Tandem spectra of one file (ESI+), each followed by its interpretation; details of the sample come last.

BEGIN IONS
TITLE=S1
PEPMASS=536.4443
79.0530 2
81.0683 2
93.0693 3 C7H9+
95.0834 5
99.0809 2 C6H11O+
103.9282 2
107.0902 3
109.1021 3 C8H13+
119.0674 2
120.0815 23 C8H10N+
121.0800 6
121.1011 2 C9H13+
135.1185 5
137.1258 2
143.0862 4 C11H11+
145.0984 3
147.1080 2
152.0673 2
163.1491 3 C12H19+
166.0873 19 C9H12NO2+
172.1151 2
173.1333 2 C13H17+
191.1752 2
205.1908 2
209.1312 2
249.1651 2
254.2024 3 C19H26+•
281.2922 3
283.2603 2
413.2960 2
414.3377 2 C27H44NO2+ (C9H14 lost)
444.3852 2 C29H50NO2+ (C7H8 lost)
498.4343 2
533.4113 3
534.4228 7
536.4437 100 precursor
END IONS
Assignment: Ion formula probably C36H58NO2+. A better scan would help confirm this. It comes off at 11.9 min.

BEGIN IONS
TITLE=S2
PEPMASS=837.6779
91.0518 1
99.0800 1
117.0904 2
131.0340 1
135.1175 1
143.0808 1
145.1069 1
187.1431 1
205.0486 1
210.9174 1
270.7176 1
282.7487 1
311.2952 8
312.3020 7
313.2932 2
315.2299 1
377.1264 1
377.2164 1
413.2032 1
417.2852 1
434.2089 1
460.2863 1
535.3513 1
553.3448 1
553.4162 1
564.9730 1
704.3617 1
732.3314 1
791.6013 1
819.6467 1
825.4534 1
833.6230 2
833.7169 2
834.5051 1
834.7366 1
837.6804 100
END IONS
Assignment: Fragments with one fitting formula: 131.0340 C5H7O4+, 99.0800 C6H11O+. It comes off at 11.9 min.

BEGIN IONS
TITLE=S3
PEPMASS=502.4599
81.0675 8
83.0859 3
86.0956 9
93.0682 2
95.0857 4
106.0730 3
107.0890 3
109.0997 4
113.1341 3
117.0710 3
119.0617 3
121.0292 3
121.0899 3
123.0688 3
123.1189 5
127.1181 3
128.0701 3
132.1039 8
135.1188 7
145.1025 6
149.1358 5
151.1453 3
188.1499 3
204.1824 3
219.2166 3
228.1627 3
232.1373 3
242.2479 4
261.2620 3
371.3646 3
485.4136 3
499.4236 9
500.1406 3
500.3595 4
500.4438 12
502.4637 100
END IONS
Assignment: Composition C33H60NO2+; not identified further. A better scan would help confirm this. It comes off at 11.9 min.

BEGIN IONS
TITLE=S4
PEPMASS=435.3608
81.0722 7
98.9841 100 H4O4P+
116.9953 6
120.0133 9
128.1064 9
154.1288 7
164.0813 6
172.1062 18
181.0825 5
185.1086 6
195.1366 6
196.2092 5
227.2043 5
242.0330 8
267.1573 7
282.2156 8
283.2530 7
311.2608 5
344.2327 5
353.2888 6
358.0312 5
359.2193 7
376.3327 8
395.2969 8
396.3516 5
433.3337 5
433.4275 6
END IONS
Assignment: [M+H]+ of C24H51O4P; best candidate, uncertain: Tris(2-ethylhexyl)phosphate, CCCCC(CC)COP(=O)(OCC(CC)CCCC)OCC(CC)CCCC. A better scan would help confirm this. It comes off at 12.0 min.
Structure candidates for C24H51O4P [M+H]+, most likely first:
- Tris(2-ethylhexyl)phosphate, CCCCC(CC)COP(=O)(OCC(CC)CCCC)OCC(CC)CCCC, p=54%
- none of these, p=46%

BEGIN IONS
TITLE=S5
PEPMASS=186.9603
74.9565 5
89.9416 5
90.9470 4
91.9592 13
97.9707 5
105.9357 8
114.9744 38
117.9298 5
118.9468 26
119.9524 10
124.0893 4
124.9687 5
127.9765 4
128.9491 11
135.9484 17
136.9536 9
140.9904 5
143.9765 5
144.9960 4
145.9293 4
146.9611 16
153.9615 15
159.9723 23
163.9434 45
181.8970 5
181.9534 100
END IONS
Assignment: Likely inorganic or metal-containing ion. It comes off at 13.0 min.

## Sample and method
Sample origin: Homo sapiens
MS platform: maXis
Method: maXis QTOF LC-MS
Study: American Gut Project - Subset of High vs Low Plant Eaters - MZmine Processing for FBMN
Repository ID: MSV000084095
